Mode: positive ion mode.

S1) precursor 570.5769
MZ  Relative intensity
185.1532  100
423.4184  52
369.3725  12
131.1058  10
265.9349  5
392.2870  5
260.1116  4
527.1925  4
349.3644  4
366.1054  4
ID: Tentative formulas, best first: C36H76NO3+ (score 0.36, explains 45%). Retention 65.9 min.

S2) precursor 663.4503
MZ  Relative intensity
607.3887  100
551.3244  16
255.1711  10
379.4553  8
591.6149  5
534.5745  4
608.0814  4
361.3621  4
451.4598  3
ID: Ion C42H64O4P+, likely [M+H]+ of C42H63O4P; structure open. Likely class: Organic phosphoric acids and derivatives. Confidence 0.87. Retention 66.4 min.
Annotated peaks: 255.1711 C11H28O4P+; 607.3887 C38H56O4P+ (loss of C4H8)
Chance of each structure for C42H63O4P [M+H]+: 30% Tris(2,4-di-tert-butylphenyl)phosphate, CC(C)(C)c1ccc(OP(=O)(Oc2ccc(C(C)(C)C)cc2C(C)(C)C)Oc2ccc(C(C)(C)C)cc2C(C)(C)C)c(C(C)(C)C)c1; 4% tris[3,5-di(butan-2-yl)phenyl] phosphate, CCC(C)c1cc(OP(=O)(Oc2cc(C(C)CC)cc(C(C)CC)c2)Oc2cc(C(C)CC)cc(C(C)CC)c2)cc(C(C)CC)c1; 4% CC(C)(C)c1cc(OP(=O)(Oc2ccc(C(C)(C)C)cc2C(C)(C)C)Oc2ccc(C(C)(C)C)cc2C(C)(C)C)cc(C(C)(C)C)c1; 62% other

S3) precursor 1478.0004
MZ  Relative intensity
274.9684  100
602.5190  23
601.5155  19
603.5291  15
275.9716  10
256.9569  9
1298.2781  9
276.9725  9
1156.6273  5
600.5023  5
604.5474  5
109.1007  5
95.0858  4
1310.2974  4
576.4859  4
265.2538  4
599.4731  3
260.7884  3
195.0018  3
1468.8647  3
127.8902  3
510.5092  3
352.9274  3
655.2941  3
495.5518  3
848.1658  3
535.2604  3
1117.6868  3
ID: Tentatively the lipid CL 72:5 (C81H148O17P2, [M+Na]+). This scan alone may not settle the call. Confidence 0.54. Retention 66.4 min.
Annotated peaks: 95.0858 C7H11+; 109.1007 C8H13+; 256.9569 C3H8NaO8P2+; 274.9684 C3H10NaO9P2+

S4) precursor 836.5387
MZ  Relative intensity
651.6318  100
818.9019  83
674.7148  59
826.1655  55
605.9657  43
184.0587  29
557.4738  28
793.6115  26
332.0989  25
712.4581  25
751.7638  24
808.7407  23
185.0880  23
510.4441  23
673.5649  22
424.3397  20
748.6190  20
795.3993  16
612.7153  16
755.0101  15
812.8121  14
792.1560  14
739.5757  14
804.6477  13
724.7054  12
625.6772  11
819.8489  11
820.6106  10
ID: Ion formula C46H79NO10P+; adduct and structure open. This scan alone may not settle the call. Retention 66.5 min.

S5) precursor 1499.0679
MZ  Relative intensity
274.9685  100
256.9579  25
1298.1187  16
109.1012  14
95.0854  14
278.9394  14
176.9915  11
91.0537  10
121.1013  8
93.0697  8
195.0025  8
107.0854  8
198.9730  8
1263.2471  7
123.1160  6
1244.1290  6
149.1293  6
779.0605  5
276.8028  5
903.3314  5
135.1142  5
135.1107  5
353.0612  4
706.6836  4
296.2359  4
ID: Ion formula probably C83H154NO17P2+. This scan alone may not settle the call. Confidence 0.72. Retention 66.6 min.
Annotated peaks: 91.0537 C7H7+; 93.0697 C7H9+; 95.0854 C7H11+; 107.0854 C8H11+; 109.1012 C8H13+; 121.1013 C9H13+; 123.1160 C9H15+; 296.2359 C21H30N+; 353.0612 C12H18O10P+

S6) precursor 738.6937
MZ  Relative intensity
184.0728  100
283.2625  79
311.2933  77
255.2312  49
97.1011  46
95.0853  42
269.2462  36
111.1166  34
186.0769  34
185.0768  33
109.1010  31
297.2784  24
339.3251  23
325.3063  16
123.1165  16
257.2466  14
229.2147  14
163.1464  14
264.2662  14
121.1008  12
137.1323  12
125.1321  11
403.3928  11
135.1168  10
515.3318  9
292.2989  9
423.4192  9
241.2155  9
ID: By mass alone: 137.1323 C10H17+, 135.1168 C10H15+, 125.1321 C9H17+, 123.1165 C9H15+, 121.1008 C9H13+, 111.1166 C8H15+, 109.1010 C8H13+, 97.1011 C7H13+, 95.0853 C7H11+. Retention 66.7 min.

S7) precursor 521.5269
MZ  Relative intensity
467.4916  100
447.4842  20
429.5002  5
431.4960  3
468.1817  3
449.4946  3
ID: Likely inorganic or metal-containing ion. This scan alone may not settle the call. Confidence 0.78. Retention 66.7 min.

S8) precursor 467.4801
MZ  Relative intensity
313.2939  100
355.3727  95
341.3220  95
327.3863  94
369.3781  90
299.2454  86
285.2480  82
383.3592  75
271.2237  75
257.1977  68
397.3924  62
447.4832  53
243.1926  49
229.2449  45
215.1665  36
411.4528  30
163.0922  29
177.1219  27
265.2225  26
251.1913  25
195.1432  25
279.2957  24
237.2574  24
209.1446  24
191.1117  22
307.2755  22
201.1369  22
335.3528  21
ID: Ion formula probably C31H63O2+. This scan alone may not settle the call. Some main peaks are unassigned, so the spectrum may be mixed. Retention 66.7 min.

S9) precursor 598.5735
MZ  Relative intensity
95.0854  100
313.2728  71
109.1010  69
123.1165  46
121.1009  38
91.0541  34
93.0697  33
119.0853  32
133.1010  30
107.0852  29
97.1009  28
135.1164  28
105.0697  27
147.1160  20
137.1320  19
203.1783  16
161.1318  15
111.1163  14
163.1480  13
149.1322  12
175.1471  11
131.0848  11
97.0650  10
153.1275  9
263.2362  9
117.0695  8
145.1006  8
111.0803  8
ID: Ion formula probably C37H76NO4+. Retention 67.1 min.
Annotated peaks: 91.0541 C7H7+; 93.0697 C7H9+; 95.0854 C7H11+; 97.0650 C6H9O+; 97.1009 C7H13+; 105.0697 C8H9+; 107.0852 C8H11+; 109.1010 C8H13+; 111.0803 C7H11O+; 111.1163 C8H15+; 117.0695 C9H9+; 119.0853 C9H11+; 121.1009 C9H13+; 123.1165 C9H15+; 131.0848 C10H11+; 133.1010 C10H13+; 135.1164 C10H15+; 137.1320 C10H17+; 145.1006 C11H13+; 147.1160 C11H15+; 149.1322 C11H17+; 153.1275 C10H17O+; 161.1318 C12H17+; 163.1480 C12H19+; 175.1471 C13H19+; 203.1783 C15H23+; 263.2362 C18H31O+; 313.2728 C19H37O3+

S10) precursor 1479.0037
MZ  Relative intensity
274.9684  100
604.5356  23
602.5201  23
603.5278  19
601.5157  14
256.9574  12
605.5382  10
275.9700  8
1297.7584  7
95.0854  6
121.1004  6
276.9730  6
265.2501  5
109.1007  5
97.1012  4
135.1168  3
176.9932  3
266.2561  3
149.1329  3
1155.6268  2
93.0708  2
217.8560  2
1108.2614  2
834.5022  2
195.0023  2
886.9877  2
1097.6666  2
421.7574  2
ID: By mass alone: 121.1004 C9H13+, 109.1007 C8H13+, 95.0854 C7H11+. Retention 67.1 min.

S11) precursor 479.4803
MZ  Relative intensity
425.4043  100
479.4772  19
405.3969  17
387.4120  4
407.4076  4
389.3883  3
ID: Ion formula probably C32H63O2+. This scan alone may not settle the call. Some main peaks are unassigned, so the spectrum may be mixed. Retention 67.3 min.

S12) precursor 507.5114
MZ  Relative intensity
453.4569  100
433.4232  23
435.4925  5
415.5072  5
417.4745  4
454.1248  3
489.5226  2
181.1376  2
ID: Ion formula probably C34H67O2+. This scan alone may not settle the call. Some main peaks are unassigned, so the spectrum may be mixed. Retention 67.3 min.

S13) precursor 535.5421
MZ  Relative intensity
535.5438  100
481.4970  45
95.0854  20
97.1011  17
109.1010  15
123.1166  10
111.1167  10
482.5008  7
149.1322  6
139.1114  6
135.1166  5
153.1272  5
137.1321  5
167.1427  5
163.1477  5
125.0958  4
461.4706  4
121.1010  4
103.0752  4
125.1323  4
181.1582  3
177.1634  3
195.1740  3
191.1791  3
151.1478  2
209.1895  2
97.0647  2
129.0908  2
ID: Likely inorganic or metal-containing ion. This scan alone may not settle the call. Confidence 0.78. Retention 67.5 min.

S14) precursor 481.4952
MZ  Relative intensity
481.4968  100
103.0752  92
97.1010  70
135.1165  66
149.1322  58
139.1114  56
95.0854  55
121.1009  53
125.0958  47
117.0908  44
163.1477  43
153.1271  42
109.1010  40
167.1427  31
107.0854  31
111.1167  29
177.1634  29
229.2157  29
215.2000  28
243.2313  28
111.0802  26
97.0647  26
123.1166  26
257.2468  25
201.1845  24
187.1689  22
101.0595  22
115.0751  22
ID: Tentatively Methyl hentriacontanoate, CCCCCCCCCCCCCCCCCCCCCCCCCCCCCCC(=O)OC or a related isomer (C32H64O2, [M+H]+). Likely class: Fatty Acyls. Confidence 0.51. Retention 67.5 min.
Annotated peaks: 95.0854 C7H11+; 97.0647 C6H9O+; 97.1010 C7H13+; 101.0595 C5H9O2+; 103.0752 C5H11O2+; 107.0854 C8H11+; 109.1010 C8H13+; 111.0802 C7H11O+; 111.1167 C8H15+; 115.0751 C6H11O2+; 117.0908 C6H13O2+; 121.1009 C9H13+; 123.1166 C9H15+; 125.0958 C8H13O+; 135.1165 C10H15+; 139.1114 C9H15O+; 149.1322 C11H17+; 153.1271 C10H17O+; 163.1477 C12H19+; 167.1427 C11H19O+; 177.1634 C13H21+; 187.1689 C11H23O2+; 201.1845 C12H25O2+; 215.2000 C13H27O2+; 229.2157 C14H29O2+; 243.2313 C15H31O2+; 257.2468 C16H33O2+; 481.4968 C32H65O2+ (precursor)
Chance of each structure for C32H64O2 [M+H]+: 21% Methyl hentriacontanoate, CCCCCCCCCCCCCCCCCCCCCCCCCCCCCCC(=O)OC; 5% ethyl triacontanoate, CCCCCCCCCCCCCCCCCCCCCCCCCCCCCC(=O)OCC; 4% hexyl hexacosanoate, CCCCCCCCCCCCCCCCCCCCCCCCCC(=O)OCCCCCC; 70% other

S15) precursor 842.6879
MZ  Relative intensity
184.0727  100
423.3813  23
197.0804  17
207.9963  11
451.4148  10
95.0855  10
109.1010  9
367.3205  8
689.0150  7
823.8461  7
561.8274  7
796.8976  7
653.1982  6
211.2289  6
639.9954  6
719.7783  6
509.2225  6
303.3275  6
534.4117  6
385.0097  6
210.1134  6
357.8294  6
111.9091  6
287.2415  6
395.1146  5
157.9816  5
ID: Tentatively the lipid PE 44:1 (C49H96NO8P, [M+H-H2O]+). What was isolated is the M+2 isotope of that ion. Confidence 0.52. Retention 67.6 min.

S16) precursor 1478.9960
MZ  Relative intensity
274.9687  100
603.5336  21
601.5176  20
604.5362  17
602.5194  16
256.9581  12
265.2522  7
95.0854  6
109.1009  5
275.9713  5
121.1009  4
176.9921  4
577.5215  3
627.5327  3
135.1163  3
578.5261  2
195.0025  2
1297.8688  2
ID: By mass alone: 109.1009 C8H13+, 95.0854 C7H11+. Retention 67.8 min.

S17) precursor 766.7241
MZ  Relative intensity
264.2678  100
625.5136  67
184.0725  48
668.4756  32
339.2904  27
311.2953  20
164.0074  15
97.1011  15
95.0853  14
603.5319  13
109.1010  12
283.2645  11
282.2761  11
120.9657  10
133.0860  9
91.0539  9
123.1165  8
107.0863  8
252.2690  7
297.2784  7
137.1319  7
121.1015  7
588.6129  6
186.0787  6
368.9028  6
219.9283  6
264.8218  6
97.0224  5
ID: By mass alone: 137.1319 C10H17+, 133.0860 C6H13O3+, 123.1165 C9H15+, 121.1015 C9H13+, 109.1010 C8H13+, 97.1011 C7H13+, 95.0853 C7H11+, 91.0539 C7H7+. Retention 67.9 min.

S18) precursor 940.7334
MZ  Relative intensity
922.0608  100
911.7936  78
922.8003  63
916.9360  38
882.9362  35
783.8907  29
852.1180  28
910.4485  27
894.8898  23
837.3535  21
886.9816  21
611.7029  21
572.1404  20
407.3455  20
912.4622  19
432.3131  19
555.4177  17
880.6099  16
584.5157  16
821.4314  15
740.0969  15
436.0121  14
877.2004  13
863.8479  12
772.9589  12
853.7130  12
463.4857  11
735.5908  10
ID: Ion formula probably C61H98NO6+. Retention 68.1 min.

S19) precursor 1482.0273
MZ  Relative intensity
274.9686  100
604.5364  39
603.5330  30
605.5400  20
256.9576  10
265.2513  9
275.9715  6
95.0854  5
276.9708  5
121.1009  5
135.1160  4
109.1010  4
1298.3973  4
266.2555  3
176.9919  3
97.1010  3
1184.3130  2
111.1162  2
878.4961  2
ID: Ion formula probably C81H150NaO17P2+. Likely class: Glycerophospholipids. What was isolated is the M+2 isotope of that ion. Confidence 0.79. Retention 68.1 min.

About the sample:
Sample origin: Mus musculus
MS platform: LTQ Orbitrap Velos
Study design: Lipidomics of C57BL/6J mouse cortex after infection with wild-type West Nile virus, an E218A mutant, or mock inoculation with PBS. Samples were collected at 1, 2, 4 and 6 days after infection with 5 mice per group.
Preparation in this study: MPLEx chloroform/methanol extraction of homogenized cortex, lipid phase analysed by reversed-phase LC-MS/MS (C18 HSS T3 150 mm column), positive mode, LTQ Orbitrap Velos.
Run details: time: 6 days; method: LC-MS/MS lipidomics, positive mode, C18 150 mm; extract: MPLEx chloroform/methanol, lipid phase; strain: C57BL/6J; material: brain cortex; treatment: wild-type West Nile virus
Data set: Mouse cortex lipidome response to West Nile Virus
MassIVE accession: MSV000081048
